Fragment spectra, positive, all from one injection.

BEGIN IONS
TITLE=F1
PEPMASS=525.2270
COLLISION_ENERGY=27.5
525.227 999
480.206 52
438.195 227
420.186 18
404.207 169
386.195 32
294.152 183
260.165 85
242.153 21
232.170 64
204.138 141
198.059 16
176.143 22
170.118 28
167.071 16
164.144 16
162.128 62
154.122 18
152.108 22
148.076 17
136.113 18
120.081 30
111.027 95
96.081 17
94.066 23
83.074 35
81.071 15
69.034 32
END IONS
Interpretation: Mass differences fit CH3NO to 480.206. By mass alone: 170.118 C9H16NO2+, 167.071 C9H11O3+, 164.144 C11H18N+, 162.128 C11H16N+, 154.122 C9H16NO+, 152.108 C9H14NO+, 136.113 C9H14N+, 120.081 C8H10N+, 94.066 C6H8N+. Candidate ion formulas, none certain: C25H37N2O8S+ (score 0.22, explains 86%).

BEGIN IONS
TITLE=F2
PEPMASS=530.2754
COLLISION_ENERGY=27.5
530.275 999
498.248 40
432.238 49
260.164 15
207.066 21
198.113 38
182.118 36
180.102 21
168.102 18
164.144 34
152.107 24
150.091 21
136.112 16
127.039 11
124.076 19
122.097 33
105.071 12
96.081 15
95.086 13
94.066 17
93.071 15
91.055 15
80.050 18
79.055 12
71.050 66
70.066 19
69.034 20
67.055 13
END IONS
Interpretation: Tentative composition C29H40NO8+.
Fragment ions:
  67.055 = C5H7+
  69.034 = C4H5O+
  70.066 = C4H8N+
  71.050 = C4H7O+
  79.055 = C6H7+
  80.050 = C5H6N+
  91.055 = C7H7+
  93.071 = C7H9+
  94.066 = C6H8N+
  95.086 = C7H11+
  96.081 = C6H10N+
  105.071 = C8H9+
  122.097 = C8H12N+
  124.076 = C7H10NO+
  127.039 = C6H7O3+
  136.112 = C9H14N+
  150.091 = C9H12NO+
  152.107 = C9H14NO+
  164.144 = C11H18N+
  168.102 = C9H14NO2+
  180.102 = C10H14NO2+
  182.118 = C10H16NO2+
  198.113 = C10H16NO3+
  207.066 = C11H11O4+
  260.164 = C16H22NO2+
  432.238 = C24H34NO6+ loss of C5H6O2
  498.248 = C28H36NO7+ loss of CH4O
  530.275 = C29H40NO8+ (precursor)

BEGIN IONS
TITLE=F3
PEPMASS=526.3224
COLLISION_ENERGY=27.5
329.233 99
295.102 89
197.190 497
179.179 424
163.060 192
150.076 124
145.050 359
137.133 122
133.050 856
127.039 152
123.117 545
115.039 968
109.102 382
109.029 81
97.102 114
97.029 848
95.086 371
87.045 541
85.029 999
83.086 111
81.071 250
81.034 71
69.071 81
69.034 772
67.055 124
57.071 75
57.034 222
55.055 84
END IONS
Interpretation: Tentatively CC(O)CCC1C(C)CC(OC2OC(COC3OCC(O)(CO)C3O)C(O)C(O)C2O)CC1(C)C or a related isomer (C24H44O11, [M+NH4]+).
Fragment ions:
  55.055 = C4H7+
  57.034 = C3H5O+
  57.071 = C4H9+
  67.055 = C5H7+
  69.034 = C4H5O+
  69.071 = C5H9+
  81.034 = C5H5O+
  81.071 = C6H9+
  83.086 = C6H11+
  85.029 = C4H5O2+
  87.045 = C4H7O2+
  95.086 = C7H11+
  97.029 = C5H5O2+
  97.102 = C7H13+
  109.029 = C6H5O2+
  109.102 = C8H13+
  115.039 = C5H7O3+
  123.117 = C9H15+
  127.039 = C6H7O3+
  133.050 = C5H9O4+
  137.133 = C10H17+
  145.050 = C6H9O4+
  150.076 = C5H12NO4+
  163.060 = C6H11O5+
  179.179 = C13H23+
  197.190 = C13H25O+
  295.102 = C11H19O9+
  329.233 = C18H33O5+ loss of C6H15NO6

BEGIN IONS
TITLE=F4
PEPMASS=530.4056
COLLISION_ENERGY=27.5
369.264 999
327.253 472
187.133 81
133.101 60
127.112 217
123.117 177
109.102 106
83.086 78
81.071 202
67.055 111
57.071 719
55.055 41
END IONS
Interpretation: Tentative composition C29H56NO7+.
Fragment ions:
  55.055 = C4H7+
  57.071 = C4H9+
  67.055 = C5H7+
  81.071 = C6H9+
  83.086 = C6H11+
  109.102 = C8H13+
  123.117 = C9H15+
  127.112 = C8H15O+
  133.101 = C10H13+
  187.133 = C10H19O3+
  327.253 = C19H35O4+
  369.264 = C21H37O5+ loss of C8H19NO2

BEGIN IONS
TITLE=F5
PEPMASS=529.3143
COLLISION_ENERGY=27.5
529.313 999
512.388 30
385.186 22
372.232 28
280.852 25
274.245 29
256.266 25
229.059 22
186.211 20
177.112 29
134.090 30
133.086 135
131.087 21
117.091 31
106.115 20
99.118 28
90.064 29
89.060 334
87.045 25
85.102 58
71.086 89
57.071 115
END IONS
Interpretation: By mass alone: 133.086 C6H13O3+, 117.091 C6H13O2+, 87.045 C4H7O2+. Commonly read as 133.086 (polyethylene glycol unit), though other structures fit.

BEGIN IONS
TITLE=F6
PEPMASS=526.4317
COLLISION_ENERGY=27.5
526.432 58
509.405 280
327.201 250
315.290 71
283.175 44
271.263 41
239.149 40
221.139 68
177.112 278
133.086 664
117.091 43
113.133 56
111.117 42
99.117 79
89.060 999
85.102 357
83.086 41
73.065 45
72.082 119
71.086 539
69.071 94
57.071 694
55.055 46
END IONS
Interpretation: Tentatively CCCCCCCCCCCCCOCCOCCOCCOCCOCCOCCOCCO or a related isomer (C27H56O8, [M+NH4]+). Likely class: Organooxygen compounds.
Ranked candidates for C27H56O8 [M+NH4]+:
  CCCCCCCCCCCCCOCCOCCOCCOCCOCCOCCOCCO (0.68)
  CC(C)CCCCCCCCCCOCCOCCOCCOCCOCCOCCOCCO (0.04)
  none of these (0.28)
Fragment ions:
  55.055 = C4H7+
  57.071 = C4H9+
  69.071 = C5H9+
  71.086 = C5H11+
  73.065 = C4H9O+
  83.086 = C6H11+
  85.102 = C6H13+
  99.117 = C7H15+
  111.117 = C8H15+
  113.133 = C8H17+
  117.091 = C6H13O2+
  239.149 = C10H23O6+
  271.263 = C17H35O2+
  283.175 = C12H27O7+
  327.201 = C14H31O8+ loss of C13H29N
  509.405 = C27H57O8+ loss of NH3
  526.432 = C27H60NO8+ (precursor)

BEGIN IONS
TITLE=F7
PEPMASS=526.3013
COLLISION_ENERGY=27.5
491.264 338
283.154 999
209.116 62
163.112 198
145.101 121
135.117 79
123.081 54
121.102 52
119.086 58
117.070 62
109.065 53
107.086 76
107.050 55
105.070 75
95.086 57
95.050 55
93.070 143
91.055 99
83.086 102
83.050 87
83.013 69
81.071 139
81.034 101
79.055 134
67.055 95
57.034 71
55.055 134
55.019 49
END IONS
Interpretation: C27H44NO9+; most likely C27H40O9 as [M+NH4]+. No structure assigned.
Fragment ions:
  55.019 = C3H3O+
  55.055 = C4H7+
  57.034 = C3H5O+
  67.055 = C5H7+
  79.055 = C6H7+
  81.034 = C5H5O+
  81.071 = C6H9+
  83.013 = C4H3O2+
  83.050 = C5H7O+
  83.086 = C6H11+
  91.055 = C7H7+
  93.070 = C7H9+
  95.050 = C6H7O+
  95.086 = C7H11+
  105.070 = C8H9+
  107.050 = C7H7O+
  107.086 = C8H11+
  109.065 = C7H9O+
  117.070 = C9H9+
  119.086 = C9H11+
  121.102 = C9H13+
  123.081 = C8H11O+
  135.117 = C10H15+
  145.101 = C11H13+
  163.112 = C11H15O+
  209.116 = C12H17O3+
  283.154 = C15H23O5+
  491.264 = C27H39O8+ loss of H2O + NH3

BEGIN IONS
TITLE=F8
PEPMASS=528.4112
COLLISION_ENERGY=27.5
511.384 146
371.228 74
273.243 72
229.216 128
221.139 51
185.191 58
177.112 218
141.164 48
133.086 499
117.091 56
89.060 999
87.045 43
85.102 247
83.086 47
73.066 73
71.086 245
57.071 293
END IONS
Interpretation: Likely CCCCCCCCCCOCCOCCOCCOCCOCCOCCOCCOCCO or a close isomer (C26H54O9, [M+NH4]+).
Ranked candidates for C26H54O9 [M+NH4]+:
  CCCCCCCCCCOCCOCCOCCOCCOCCOCCOCCOCCO (0.71)
  none of these (0.29)
Fragment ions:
  57.071 = C4H9+
  71.086 = C5H11+
  73.066 = C4H9O+
  83.086 = C6H11+
  85.102 = C6H13+
  87.045 = C4H7O2+
  89.060 = C4H9O2+
  117.091 = C6H13O2+
  133.086 = C6H13O3+
  141.164 = C10H21+
  177.112 = C8H17O4+
  185.191 = C12H25O+
  221.139 = C10H21O5+
  229.216 = C14H29O2+
  273.243 = C16H33O3+
  371.228 = C16H35O9+ loss of C10H23N
  511.384 = C26H55O9+ loss of NH3

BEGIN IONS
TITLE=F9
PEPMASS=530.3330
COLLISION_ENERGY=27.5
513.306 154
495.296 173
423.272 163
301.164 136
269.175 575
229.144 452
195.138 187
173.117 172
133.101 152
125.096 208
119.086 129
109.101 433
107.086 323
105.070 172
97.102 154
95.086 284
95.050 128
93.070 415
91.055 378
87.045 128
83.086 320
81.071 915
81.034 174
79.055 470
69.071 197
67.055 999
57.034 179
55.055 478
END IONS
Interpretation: C27H48NO9+; most likely C27H44O9 as [M+NH4]+. No structure assigned.
Fragment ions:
  55.055 = C4H7+
  57.034 = C3H5O+
  67.055 = C5H7+
  69.071 = C5H9+
  79.055 = C6H7+
  81.034 = C5H5O+
  81.071 = C6H9+
  83.086 = C6H11+
  87.045 = C4H7O2+
  91.055 = C7H7+
  93.070 = C7H9+
  95.050 = C6H7O+
  95.086 = C7H11+
  97.102 = C7H13+
  105.070 = C8H9+
  107.086 = C8H11+
  109.101 = C8H13+
  119.086 = C9H11+
  125.096 = C8H13O+
  133.101 = C10H13+
  173.117 = C9H17O3+
  195.138 = C12H19O2+
  229.144 = C12H21O4+
  269.175 = C15H25O4+
  301.164 = C15H25O6+
  495.296 = C27H43O8+ loss of H2O + NH3
  513.306 = C27H45O9+ loss of NH3

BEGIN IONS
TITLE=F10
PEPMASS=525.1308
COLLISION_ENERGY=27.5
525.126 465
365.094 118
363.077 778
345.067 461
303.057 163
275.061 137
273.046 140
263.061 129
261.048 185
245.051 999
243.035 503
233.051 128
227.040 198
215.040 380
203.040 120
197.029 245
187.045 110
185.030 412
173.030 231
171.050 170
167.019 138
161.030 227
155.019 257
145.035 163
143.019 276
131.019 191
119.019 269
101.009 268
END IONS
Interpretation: Mass differences fit C6H10O5 to 363.077, C6H12O6 to 345.067.

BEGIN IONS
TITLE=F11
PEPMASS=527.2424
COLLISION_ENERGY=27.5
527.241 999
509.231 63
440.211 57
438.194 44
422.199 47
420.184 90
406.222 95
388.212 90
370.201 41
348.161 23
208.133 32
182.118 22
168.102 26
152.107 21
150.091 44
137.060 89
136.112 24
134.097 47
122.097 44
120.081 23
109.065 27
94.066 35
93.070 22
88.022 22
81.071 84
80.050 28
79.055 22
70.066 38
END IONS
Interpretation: Mass differences fit H2O to 509.231. Candidate ion formulas, none certain: C25H39N2O8S+ (score 0.85, explains 85%). If C25H39N2O8S+: fragments: 509.231 C25H37N2O7S+, 440.211 C22H34NO6S+, 438.194 C22H32NO6S+, 422.199 C22H32NO5S+, 420.184 C22H30NO5S+, 406.222 C22H32NO6+, 388.212 C22H30NO5+, 370.201 C22H28NO4+, 208.133 C12H18NO2+, 182.118 C10H16NO2+, 168.102 C9H14NO2+, 152.107 C9H14NO+, 150.091 C9H12NO+, 137.060 C8H9O2+, 136.112 C9H14N+, 134.097 C9H12N+, 122.097 C8H12N+, 120.081 C8H10N+, 109.065 C7H9O+, 94.066 C6H8N+, 93.070 C7H9+, 88.022 C3H6NS+, 81.071 C6H9+, 80.050 C5H6N+, 79.055 C6H7+, 70.066 C4H8N+.

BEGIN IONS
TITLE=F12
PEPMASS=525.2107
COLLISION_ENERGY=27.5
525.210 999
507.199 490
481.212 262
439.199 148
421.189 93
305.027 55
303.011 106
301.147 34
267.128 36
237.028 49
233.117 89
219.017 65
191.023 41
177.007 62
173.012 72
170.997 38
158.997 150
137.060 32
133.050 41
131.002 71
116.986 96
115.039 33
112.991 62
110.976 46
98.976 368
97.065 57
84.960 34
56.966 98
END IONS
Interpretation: By mass alone: 137.060 C8H9O2+, 133.050 C5H9O4+, 115.039 C5H7O3+, 97.065 C6H9O+.

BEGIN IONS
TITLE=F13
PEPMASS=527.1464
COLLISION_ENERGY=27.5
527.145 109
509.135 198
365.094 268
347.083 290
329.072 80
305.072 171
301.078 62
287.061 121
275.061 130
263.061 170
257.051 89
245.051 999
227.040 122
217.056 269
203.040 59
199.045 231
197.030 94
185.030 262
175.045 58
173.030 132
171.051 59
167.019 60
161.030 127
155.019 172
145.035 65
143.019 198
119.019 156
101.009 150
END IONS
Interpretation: Mass differences fit H2O to 509.135, C6H10O5 to 365.094, C6H12O6 to 347.083.

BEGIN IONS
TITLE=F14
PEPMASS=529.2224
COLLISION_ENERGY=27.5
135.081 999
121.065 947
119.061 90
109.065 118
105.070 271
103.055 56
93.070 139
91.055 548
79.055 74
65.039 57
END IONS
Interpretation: Tentative composition C32H33O7+.
Fragment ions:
  65.039 = C5H5+
  79.055 = C6H7+
  91.055 = C7H7+
  93.070 = C7H9+
  103.055 = C8H7+
  105.070 = C8H9+
  109.065 = C7H9O+
  121.065 = C8H9O+
  135.081 = C9H11O+

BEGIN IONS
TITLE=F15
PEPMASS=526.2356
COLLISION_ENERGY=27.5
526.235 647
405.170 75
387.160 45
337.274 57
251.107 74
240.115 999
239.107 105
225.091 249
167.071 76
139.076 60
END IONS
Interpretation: Candidate ion formulas, none certain: C29H37NO6P+ (score 0.63, explains 95%); C30H37ClNO5+ (score 0.11, explains 95%). Top candidate: [M+H]+ of C29H36NO6P. If C29H37NO6P+: assigned ions: 251.107 C17H15O2+, 239.107 C16H15O2+, 225.091 C15H13O2+, 167.071 C9H11O3+, 139.076 C8H11O2+.

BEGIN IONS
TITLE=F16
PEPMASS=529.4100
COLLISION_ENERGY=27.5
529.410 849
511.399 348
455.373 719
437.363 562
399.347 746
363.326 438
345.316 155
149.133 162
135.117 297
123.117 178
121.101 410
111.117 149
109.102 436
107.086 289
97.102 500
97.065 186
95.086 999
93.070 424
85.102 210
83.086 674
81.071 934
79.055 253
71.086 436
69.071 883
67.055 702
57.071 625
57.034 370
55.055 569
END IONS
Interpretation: Tentative composition C30H57O7+.
Fragment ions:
  55.055 = C4H7+
  57.034 = C3H5O+
  57.071 = C4H9+
  67.055 = C5H7+
  69.071 = C5H9+
  71.086 = C5H11+
  79.055 = C6H7+
  81.071 = C6H9+
  83.086 = C6H11+
  85.102 = C6H13+
  93.070 = C7H9+
  95.086 = C7H11+
  97.065 = C6H9O+
  97.102 = C7H13+
  107.086 = C8H11+
  109.102 = C8H13+
  111.117 = C8H15+
  121.101 = C9H13+
  123.117 = C9H15+
  135.117 = C10H15+
  149.133 = C11H17+
  363.326 = C24H43O2+ loss of C6H14O5
  399.347 = C24H47O4+ loss of C6H10O3
  437.363 = C27H49O4+ loss of C3H8O3
  455.373 = C27H51O5+ loss of C3H6O2
  511.399 = C30H55O6+ loss of H2O
  529.410 = C30H57O7+ (precursor)

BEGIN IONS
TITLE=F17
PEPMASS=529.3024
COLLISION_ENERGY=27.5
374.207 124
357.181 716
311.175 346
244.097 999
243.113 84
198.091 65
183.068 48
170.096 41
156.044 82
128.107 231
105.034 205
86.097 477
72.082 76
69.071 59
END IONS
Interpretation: By mass alone: 128.107 C7H14NO+, 86.097 C5H12N+. Commonly read as 86.097 (leucine or isoleucine immonium), though other structures fit. Candidate ion formulas, none certain: C28H41N4O6+ (score 0.41, explains 93%).

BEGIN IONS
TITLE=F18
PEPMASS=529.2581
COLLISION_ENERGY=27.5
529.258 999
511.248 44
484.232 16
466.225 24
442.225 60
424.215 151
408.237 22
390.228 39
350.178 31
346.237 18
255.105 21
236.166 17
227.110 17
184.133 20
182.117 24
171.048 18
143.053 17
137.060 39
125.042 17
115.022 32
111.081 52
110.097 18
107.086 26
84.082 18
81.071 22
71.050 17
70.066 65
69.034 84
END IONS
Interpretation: Mass differences fit H2O to 511.248. By mass alone: 111.081 C7H11O+, 110.097 C7H12N+, 107.086 C8H11+.

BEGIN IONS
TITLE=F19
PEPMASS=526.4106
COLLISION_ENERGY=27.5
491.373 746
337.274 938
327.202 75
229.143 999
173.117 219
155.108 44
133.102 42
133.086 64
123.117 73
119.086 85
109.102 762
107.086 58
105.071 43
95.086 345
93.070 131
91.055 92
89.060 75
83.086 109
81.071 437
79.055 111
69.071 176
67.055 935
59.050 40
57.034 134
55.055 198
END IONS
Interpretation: Tentative composition C30H56NO6+.
Fragment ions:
  55.055 = C4H7+
  57.034 = C3H5O+
  59.050 = C3H7O+
  67.055 = C5H7+
  69.071 = C5H9+
  79.055 = C6H7+
  81.071 = C6H9+
  83.086 = C6H11+
  91.055 = C7H7+
  93.070 = C7H9+
  95.086 = C7H11+
  105.071 = C8H9+
  107.086 = C8H11+
  109.102 = C8H13+
  119.086 = C9H11+
  123.117 = C9H15+
  133.102 = C10H13+
  155.108 = C9H15O2+
  173.117 = C9H17O3+
  229.143 = C12H21O4+
  337.274 = C21H37O3+ loss of C9H19NO3
  491.373 = C30H51O5+ loss of H2O + NH3

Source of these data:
Source given for the study: Stemona japonica
Acquired on: Q Exactive
Data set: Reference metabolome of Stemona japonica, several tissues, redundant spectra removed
